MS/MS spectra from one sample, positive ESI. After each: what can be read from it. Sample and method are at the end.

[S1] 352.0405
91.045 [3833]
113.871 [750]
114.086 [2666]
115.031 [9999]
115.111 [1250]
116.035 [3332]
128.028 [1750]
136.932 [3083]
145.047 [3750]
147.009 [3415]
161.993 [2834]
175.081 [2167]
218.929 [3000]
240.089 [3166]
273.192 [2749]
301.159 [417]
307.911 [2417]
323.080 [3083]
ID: [M+H]+ of C14H13N3O4S2: Meloxicam, Cc1cnc(NC(=O)C2=C(O)c3ccccc3S(=O)(=O)N2C)s1, or an isomer much like it. It comes off at 4.8 min.

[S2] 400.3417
85.028 [517] = C4H5O2+
103.992 [517]
109.100 [1929] = C8H13+
123.113 [903]
129.078 [1069]
144.101 [8764] = C7H14NO2+
145.106 [824]
160.986 [631]
221.221 [666]
239.235 [1604] = C16H31O+ (loss of C7H15NO3)
240.234 [596] = C15H30NO+ (loss of C8H16O3)
257.245 [780] = C16H33O2+ (loss of C7H13NO2)
283.260 [4067] = C18H35O2+ (loss of C5H11NO2)
284.267 [613]
341.269 [1946] = C20H37O4+ (loss of C3H9N)
342.271 [1052]
342.297 [710] = C20H40NO3+ (loss of C3H6O)
400.341 [9999] = C23H46NO4+ (precursor)
ID: Tentative composition C23H46NO4+. This scan alone may not settle the call. (p = 0.73). It comes off at 5.7 min.

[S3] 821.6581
100.111 [2856] = C6H14N+
148.973 [2654] = C3HO7+
166.079 [2585]
223.087 [3264] = C14H11N2O+
262.150 [3198]
310.147 [2448] = C12H24NO8+
342.670 [4082]
353.180 [3537]
363.245 [9999]
364.255 [7280]
419.315 [3264]
422.307 [4829]
423.310 [3061]
474.116 [3606]
479.249 [2448]
520.220 [2856]
526.280 [2722]
552.282 [2585]
ID: Probably CAR 16:0, C23H45NO4, as [2M+Na]+. This ion alone may not settle the call. (p = 0.71). It comes off at 5.8 min.

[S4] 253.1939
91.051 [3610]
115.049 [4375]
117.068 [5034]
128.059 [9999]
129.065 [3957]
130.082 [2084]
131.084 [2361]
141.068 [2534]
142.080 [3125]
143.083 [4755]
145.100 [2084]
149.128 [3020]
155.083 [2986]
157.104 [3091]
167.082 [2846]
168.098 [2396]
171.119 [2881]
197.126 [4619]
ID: Tentative composition C19H25+. Some main peaks are unassigned, so the spectrum may be mixed. It comes off at 6.1 min.

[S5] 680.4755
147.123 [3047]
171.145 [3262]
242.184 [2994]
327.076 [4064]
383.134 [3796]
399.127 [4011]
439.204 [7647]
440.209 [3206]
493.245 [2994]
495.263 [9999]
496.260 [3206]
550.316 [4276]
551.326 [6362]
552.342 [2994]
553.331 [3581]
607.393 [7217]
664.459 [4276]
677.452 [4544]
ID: Tentative composition C42H67NO4P+. This ion alone may not settle the call. It comes off at 9.1 min.

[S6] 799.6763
144.099 [493]
188.002 [514]
209.883 [473]
218.059 [534]
242.005 [483]
244.790 [483]
257.271 [503]
258.182 [483]
341.269 [2888] = C20H37O4+
342.268 [1213]
354.656 [514]
363.249 [730]
400.019 [483]
400.342 [9999] = C23H46NO4+
401.344 [3628]
402.345 [1048]
444.785 [503]
603.359 [576]
ID: Tentative composition C46H91N2O8+. (p = 0.63). It comes off at 5.8 min.

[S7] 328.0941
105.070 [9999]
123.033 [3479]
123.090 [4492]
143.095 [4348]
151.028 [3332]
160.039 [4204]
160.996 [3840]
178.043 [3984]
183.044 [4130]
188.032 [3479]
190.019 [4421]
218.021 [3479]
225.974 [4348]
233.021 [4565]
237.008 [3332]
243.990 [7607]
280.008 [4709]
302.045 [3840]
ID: Tentative composition C19H15NNaO3+. This ion alone may not settle the call. Some main peaks are unassigned, so the spectrum may be mixed. It comes off at 4.6 min.

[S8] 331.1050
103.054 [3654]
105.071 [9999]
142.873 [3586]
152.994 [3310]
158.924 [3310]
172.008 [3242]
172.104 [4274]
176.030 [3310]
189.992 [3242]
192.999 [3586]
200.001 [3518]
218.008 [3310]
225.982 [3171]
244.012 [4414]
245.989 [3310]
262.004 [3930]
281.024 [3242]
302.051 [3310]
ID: Tentative composition C18H16N2NaO3+. This ion alone may not settle the call. Some main peaks are unassigned, so the spectrum may be mixed. It comes off at 4.6 min.

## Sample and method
Instrument: maXis
Preparation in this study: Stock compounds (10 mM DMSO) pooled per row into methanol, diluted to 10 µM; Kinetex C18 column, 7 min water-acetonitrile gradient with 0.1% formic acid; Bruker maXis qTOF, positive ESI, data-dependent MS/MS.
Extract: methanol
Dose: 10 µM
Run type: standard
Title: NIH Pharmacologically Active Library
